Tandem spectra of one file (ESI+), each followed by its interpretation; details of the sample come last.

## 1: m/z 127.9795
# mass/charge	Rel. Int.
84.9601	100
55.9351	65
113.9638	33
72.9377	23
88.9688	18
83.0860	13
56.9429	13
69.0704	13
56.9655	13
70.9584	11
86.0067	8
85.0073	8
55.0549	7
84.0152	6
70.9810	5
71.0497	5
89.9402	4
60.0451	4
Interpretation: Likely inorganic or metal-containing ion. RT = 27.5 min

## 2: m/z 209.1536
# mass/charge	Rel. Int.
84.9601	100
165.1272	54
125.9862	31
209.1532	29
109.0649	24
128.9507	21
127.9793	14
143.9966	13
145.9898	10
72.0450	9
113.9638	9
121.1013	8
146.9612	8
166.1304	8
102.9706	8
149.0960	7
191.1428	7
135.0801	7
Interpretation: Ion formula probably C13H21O2+. Much of the strong signal is not assigned to this ion. RT = 27.4 min

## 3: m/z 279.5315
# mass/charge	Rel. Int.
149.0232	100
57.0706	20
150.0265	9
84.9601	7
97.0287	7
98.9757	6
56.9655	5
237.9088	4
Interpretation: No confident formula. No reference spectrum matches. RT = 27.5 min

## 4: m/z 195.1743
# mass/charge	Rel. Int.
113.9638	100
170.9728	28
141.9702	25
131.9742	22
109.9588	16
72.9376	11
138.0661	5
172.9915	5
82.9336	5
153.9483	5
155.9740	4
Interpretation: Ion formula probably C13H23O+. Much of the strong signal is not assigned to this ion. RT = 27.3 min

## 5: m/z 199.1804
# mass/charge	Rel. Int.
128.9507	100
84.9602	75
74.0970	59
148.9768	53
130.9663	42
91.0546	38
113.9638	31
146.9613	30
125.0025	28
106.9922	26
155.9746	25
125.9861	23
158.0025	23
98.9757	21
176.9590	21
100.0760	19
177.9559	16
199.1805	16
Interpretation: C11H23N2O+; most likely C11H22N2O as [M+H]+. No structure assigned. Much of the strong signal is not assigned to this ion. RT = 27.4 min

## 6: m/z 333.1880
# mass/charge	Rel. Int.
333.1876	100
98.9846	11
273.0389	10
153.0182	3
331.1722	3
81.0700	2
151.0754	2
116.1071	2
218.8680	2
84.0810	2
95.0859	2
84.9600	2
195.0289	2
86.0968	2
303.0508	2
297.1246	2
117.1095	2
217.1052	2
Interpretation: Low-mass fragments fit 151.0754 C9H11O2+, 116.1071 C6H14NO+, 95.0859 C7H11+, 86.0968 C5H12N+, 84.0810 C5H10N+, 81.0700 C6H9+. Possible markers: 86.0968 (leucine or isoleucine immonium), 84.0810 (lysine or pipecolate immonium). No confident formula. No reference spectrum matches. RT = 27.4 min

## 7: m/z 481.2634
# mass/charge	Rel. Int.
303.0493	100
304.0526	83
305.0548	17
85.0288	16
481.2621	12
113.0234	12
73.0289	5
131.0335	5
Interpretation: Low-mass fragments fit 113.0234 C5H5O3+, 85.0288 C4H5O2+. No confident formula. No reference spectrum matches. RT = 27.4 min

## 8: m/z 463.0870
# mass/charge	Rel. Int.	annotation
287.0544	100	C15H11O6+
303.0493	50	C15H11O7+
301.0701	25	C16H13O6+
288.0579	17
85.0288	15	C4H5O2+
113.0235	8	C5H5O3+
302.0733	5
Interpretation: Ion formula probably C21H19O12+. This spectrum alone may not be enough to confirm it. RT = 27.7 min.
Chance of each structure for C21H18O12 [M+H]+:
- Kaempferol 3-glucuronide, O=C(O)C1OC(Oc2c(-c3ccc(O)cc3)oc3cc(O)cc(O)c3c2=O)C(O)C(O)C1O (12%)
- O=CC(O)C(O)C(O)C(O)C(=O)Oc1c(-c2ccc(O)cc2)oc2cc(O)cc(O)c2c1=O (4%)
- none of these (84%)

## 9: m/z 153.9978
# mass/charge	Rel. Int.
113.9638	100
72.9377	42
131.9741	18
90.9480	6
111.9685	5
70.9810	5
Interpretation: Likely inorganic or metal-containing ion. RT = 27.3 min

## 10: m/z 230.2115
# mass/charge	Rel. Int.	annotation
230.2113	100	C13H28NO2+ (precursor)
197.0096	78
128.1434	69
212.2006	67	C13H26NO+ (H2O lost)
208.9544	59
99.0807	50	C6H11O+
154.1586	46	C10H20N+ (C3H8O2 lost)
228.2312	33
188.0045	33
95.0857	28	C7H11+
109.1013	26	C8H13+
142.1225	26
113.9636	24
58.0658	23
69.0705	20	C5H9+
84.9601	20
183.0127	20
83.0859	19	C6H11+
Interpretation: The ion is C13H28NO2+. RT = 27.7 min

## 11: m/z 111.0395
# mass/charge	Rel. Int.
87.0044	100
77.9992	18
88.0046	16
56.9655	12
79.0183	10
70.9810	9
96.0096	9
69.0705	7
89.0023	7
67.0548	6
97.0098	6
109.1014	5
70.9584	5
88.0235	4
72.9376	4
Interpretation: No confident formula. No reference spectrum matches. RT = 27.3 min

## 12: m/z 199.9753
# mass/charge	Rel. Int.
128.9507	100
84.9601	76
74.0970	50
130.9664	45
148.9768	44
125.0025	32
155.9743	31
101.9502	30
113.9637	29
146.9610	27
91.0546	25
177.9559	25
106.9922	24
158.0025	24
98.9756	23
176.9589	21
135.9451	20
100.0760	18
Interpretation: No confident formula. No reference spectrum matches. RT = 27.4 min

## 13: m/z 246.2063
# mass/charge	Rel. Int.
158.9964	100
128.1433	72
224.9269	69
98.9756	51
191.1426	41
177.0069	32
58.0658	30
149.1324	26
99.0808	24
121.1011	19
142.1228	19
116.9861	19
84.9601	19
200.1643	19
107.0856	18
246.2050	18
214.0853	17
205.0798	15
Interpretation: Ion formula probably C13H28NO3+. This ion alone may not settle the call. RT = 27.4 min

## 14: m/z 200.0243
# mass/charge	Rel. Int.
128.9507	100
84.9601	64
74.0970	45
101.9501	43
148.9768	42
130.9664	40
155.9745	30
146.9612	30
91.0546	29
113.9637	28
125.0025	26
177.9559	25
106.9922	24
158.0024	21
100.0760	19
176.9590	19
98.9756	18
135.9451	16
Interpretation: Likely inorganic or metal-containing ion. RT = 27.4 min

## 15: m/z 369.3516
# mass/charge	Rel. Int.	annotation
209.1534	100
147.1165	41	C11H15+
161.1322	36	C12H17+
165.1273	36
109.1015	28	C8H13+
369.3521	27	C27H45+ (precursor)
135.1169	26	C10H15+
95.0858	26	C7H11+
85.0289	26
81.0704	21	C6H9+
149.1320	20	C11H17+
191.1429	20
121.1013	16	C9H13+
151.1117	16
123.1170	15	C9H15+
107.0857	14	C8H11+
89.0601	13
83.0860	13	C6H11+
Interpretation: The ion is C27H45+. Likely class: Steroids and steroid derivatives. RT = 27.4 min

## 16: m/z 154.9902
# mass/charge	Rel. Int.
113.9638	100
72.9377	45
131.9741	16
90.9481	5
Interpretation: Likely inorganic or metal-containing ion. RT = 27.5 min

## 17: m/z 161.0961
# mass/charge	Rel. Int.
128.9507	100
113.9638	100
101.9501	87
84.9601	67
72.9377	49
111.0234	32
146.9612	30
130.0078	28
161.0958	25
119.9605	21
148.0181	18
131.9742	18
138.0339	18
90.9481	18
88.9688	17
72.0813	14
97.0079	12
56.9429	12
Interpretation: Ion formula probably C11H13O+. This spectrum alone may not be enough to confirm it. Much of the strong signal is not assigned to this ion. RT = 27.4 min

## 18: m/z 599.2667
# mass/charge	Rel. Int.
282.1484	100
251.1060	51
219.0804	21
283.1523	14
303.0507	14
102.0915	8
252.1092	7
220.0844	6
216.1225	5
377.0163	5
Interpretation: Low-mass fragments fit 102.0915 C5H12NO+. No confident formula. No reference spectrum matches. RT = 27.4 min

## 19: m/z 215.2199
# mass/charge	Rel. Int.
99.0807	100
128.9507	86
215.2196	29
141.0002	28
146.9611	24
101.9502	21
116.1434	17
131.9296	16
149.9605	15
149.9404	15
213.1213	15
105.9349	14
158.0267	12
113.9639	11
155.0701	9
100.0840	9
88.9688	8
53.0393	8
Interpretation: No confident formula. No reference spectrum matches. RT = 27.6 min

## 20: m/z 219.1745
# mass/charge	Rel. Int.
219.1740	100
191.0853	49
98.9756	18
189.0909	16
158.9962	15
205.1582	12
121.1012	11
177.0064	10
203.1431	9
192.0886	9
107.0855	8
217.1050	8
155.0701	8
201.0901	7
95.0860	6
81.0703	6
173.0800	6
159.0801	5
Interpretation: Ion formula probably C15H23O+. RT = 27.7 min

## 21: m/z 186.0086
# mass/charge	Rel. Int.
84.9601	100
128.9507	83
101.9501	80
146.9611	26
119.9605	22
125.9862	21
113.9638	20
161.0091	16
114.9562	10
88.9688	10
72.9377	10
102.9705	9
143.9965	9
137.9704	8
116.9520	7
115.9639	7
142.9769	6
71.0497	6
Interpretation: Likely inorganic or metal-containing ion. RT = 27.4 min

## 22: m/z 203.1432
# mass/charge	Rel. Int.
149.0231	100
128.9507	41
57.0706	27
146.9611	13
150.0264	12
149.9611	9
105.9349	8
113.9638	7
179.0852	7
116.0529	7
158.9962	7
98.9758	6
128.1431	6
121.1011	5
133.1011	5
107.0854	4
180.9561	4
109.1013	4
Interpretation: Low-mass fragments fit 128.1431 C8H18N+, 121.1011 C9H13+. No confident formula. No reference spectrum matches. RT = 27.5 min

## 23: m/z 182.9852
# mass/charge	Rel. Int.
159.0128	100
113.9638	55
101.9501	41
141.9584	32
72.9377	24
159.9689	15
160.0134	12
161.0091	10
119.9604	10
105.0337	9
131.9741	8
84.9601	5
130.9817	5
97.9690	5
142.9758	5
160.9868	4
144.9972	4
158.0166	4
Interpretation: Likely inorganic or metal-containing ion. RT = 27.4 min

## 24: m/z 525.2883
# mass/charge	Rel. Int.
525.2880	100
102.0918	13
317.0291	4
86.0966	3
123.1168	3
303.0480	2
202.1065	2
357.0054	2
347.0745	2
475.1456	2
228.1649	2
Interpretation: Low-mass fragments fit 123.1168 C9H15+, 102.0918 C5H12NO+, 86.0966 C5H12N+. Possible markers: 86.0966 (leucine or isoleucine immonium). No confident formula. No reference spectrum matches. RT = 27.6 min

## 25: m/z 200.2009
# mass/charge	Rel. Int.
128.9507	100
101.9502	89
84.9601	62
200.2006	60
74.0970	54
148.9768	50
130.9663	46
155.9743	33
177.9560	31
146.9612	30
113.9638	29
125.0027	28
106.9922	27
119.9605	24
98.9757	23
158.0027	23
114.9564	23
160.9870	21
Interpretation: C12H26NO+; most likely C12H25NO as [M+H]+. No structure assigned. Much of the strong signal is not assigned to this ion. RT = 27.4 min

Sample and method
Organism or sample type: Nelumbo nucifera
Instrument: Q Exactive
Study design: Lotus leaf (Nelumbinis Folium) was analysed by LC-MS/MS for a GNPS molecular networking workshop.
Method: Q Exactive
Material: leaf
Title: Workshop molecular network
Accession: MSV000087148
